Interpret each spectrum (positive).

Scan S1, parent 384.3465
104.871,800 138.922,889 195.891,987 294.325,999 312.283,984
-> Ion formula probably C23H46NO3+. Some main peaks are unassigned, so the spectrum may be mixed. Eluted at 1899 s. Collision energy 53.

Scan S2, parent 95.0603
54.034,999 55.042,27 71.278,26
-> Composition C5H7N2+; not identified further. Eluted at 1902 s. Collision energy 53.
Peak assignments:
- 54.034: C3H4N+ (loss of C2H3N)

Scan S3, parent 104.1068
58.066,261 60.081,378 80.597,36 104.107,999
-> [M]+ of C5H14NO; best candidate, uncertain: Choline, C[N+](C)(C)CCO. Class: Organonitrogen compounds. Eluted at 1902 s. Collision energy 53.
Structure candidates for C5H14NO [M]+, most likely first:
- Choline, C[N+](C)(C)CCO (67%)
- not listed (33%)
Peak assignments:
- 58.066: C3H8N+ (loss of C2H6O)
- 60.081: C3H10N+ (loss of C2H4O)
- 104.107: C5H14NO+ (precursor)

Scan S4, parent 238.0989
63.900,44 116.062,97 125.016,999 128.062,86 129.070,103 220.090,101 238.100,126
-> Likely Ketamine, CNC1(c2ccccc2Cl)CCCCC1=O (C13H16ClNO, [M+H]+). Class: Benzene and substituted derivatives. Eluted at 1902 s. Collision energy 53.
Structure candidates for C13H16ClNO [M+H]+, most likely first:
- Ketamine, CNC1(c2ccccc2Cl)CCCCC1=O (82%)
- 1-(2-chlorophenyl)-2-methyliminocyclohexan-1-ol, CN=C1CCCCC1(O)c1ccccc1Cl (4%)
- not listed (14%)
Peak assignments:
- 125.016: C7H6Cl+ chlorobenzyl
- 129.070: C10H9+
- 220.090: C13H15ClN+ (loss of H2O)
- 238.100: C13H17ClNO+ (precursor)

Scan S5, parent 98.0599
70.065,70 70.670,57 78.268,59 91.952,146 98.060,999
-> Composition C5H8NO+; not identified further. Eluted at 1902 s. Collision energy 53.

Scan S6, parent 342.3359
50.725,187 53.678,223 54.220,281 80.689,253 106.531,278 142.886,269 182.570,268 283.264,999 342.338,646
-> Composition C21H44NO2+; not identified further. This scan alone may not settle the call. Some main peaks are unassigned, so the spectrum may be mixed. Eluted at 1902 s. Collision energy 53.

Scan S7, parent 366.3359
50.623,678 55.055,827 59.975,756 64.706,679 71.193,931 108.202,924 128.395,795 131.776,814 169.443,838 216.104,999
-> Ion formula probably C23H44NO2+. This scan alone may not settle the call. Some main peaks are unassigned, so the spectrum may be mixed. Eluted at 1903 s. Collision energy 53.

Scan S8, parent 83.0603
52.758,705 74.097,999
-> Composition C4H7N2+; not identified further. This scan alone may not settle the call. Some main peaks are unassigned, so the spectrum may be mixed. Eluted at 1905 s. Collision energy 53.

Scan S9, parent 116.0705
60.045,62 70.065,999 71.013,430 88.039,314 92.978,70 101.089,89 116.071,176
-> [M+H]+ of C5H9NO2; best candidate, uncertain: Proline, O=C(O)C1CCCN1. Class: Carboxylic acids and derivatives. Eluted at 1905 s. Collision energy 53.
Structure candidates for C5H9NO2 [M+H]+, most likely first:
- Proline, O=C(O)C1CCCN1 (59%)
- not listed (41%)
Peak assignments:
- 60.045: C2H6NO+ (loss of C3H4O)
- 70.065: C4H8N+ (loss of CH2O2)
- 71.013: C3H3O2+ (loss of C2H7N)
- 88.039: C3H6NO2+ (loss of C2H4)
- 116.071: C5H10NO2+ (precursor)

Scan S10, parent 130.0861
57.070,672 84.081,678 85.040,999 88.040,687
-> Ion C6H12NO2+, likely [M+H]+ of C6H11NO2; structure open. Eluted at 1905 s. Collision energy 53.
Structure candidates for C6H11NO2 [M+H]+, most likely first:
- 2-imino-4-methylpentanoic acid, CC(C)CC(=N)C(=O)O (7%)
- 2-iminohexanoic acid, CCCCC(=N)C(=O)O (6%)
- N-(2-methylpropyl)-2-oxoacetamide, CC(C)CNC(=O)C=O (6%)
- not listed (81%)
Peak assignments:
- 57.070: C4H9+ (loss of C2H3NO2)
- 84.081: C5H10N+ (loss of CH2O2)
- 88.040: C3H6NO2+ (loss of C3H6)

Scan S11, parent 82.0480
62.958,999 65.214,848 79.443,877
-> Composition C4H5N2+; not identified further. What was isolated is the M+1 isotope of that ion. Eluted at 1906 s. Collision energy 53.

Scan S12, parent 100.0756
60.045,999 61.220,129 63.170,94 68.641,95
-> Composition C5H10NO+; not identified further. This scan alone may not settle the call. Eluted at 1906 s. Collision energy 53.
Peak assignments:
- 60.045: C2H6NO+ (loss of C3H4)

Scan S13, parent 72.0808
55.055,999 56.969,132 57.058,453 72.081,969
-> Ion C4H10N+, likely [M+H]+ of C4H9N; structure open. Eluted at 1906 s. Collision energy 53.
Structure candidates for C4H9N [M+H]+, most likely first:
- Pyrrolidine, C1CCNC1 (26%)
- N-methylprop-1-en-2-amine, C=C(C)NC (4%)
- but-1-en-2-amine, C=C(N)CC (3%)
- not listed (67%)
Peak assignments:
- 55.055: C4H7+ (loss of NH3)
- 72.081: C4H10N+ (precursor)

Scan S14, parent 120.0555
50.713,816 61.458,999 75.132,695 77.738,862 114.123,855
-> Ion formula probably C6H6N3+. This scan alone may not settle the call. Some main peaks are unassigned, so the spectrum may be mixed. Eluted at 1906 s. Collision energy 53.

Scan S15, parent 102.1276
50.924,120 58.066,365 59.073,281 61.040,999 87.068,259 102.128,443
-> Ion C6H16N+, likely [M+H]+ of C6H15N; structure open. The spectrum may be mixed. Eluted at 1906 s. Collision energy 53.

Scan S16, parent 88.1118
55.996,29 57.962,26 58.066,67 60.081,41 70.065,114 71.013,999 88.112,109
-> Ion formula probably C5H14N+. Some main peaks are unassigned, so the spectrum may be mixed. The spectrum may be mixed. Eluted at 1906 s. Collision energy 53.

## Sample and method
Species: Rattus norvegicus
Instrument: Thermo Q Exactive Orbitrap
Preparation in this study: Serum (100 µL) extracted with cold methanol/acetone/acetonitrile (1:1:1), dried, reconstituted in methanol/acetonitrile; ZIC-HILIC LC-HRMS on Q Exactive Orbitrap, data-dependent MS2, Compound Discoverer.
This injection: dose: 15 mg/kg/day; material: serum; treatment: fluoxetine; health: control (group housed); time: 3 weeks treatment
Dataset: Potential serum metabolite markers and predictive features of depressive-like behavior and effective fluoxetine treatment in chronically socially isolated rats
